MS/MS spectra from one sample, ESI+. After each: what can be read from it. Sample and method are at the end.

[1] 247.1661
82.026 4
107.061 10
123.092 7 C7H11N2+
124.086 100 C6H10N3+
125.094 7
148.087 36 C8H10N3+ (loss of C4H9N3)
148.960 4
149.088 8
160.116 6
162.092 5
163.098 8
165.115 14
174.100 6
176.114 8
187.102 6
188.113 5
189.112 10 C10H13N4+ (loss of C2H6N2)
203.150 4
204.891 4
206.137 7
208.150 4
247.170 4
Call: Ion formula C12H19N6+; adduct and structure open. This scan alone may not settle the call. Confidence 0.95. Observed at 12.2 min.

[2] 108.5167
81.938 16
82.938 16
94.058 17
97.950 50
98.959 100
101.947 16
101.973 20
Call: Reads as inorganic or metal-containing ion. Confidence 0.80. Observed at 12.2 min.

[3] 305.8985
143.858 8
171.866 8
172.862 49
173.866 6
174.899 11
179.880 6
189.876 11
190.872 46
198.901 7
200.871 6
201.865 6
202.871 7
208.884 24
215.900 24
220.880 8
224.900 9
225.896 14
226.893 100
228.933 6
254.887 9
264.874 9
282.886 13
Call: Reads as inorganic or metal-containing ion. Confidence 0.80. Observed at 12.3 min.

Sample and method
Species: Homo sapiens
Mass spectrometer: maXis
Study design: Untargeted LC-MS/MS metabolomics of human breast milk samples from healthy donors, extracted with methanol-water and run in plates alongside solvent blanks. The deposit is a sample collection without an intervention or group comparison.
Material: breast milk
Method: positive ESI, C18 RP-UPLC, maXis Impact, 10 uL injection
Clinical group: healthy
Extract: methanol-water (4:1)
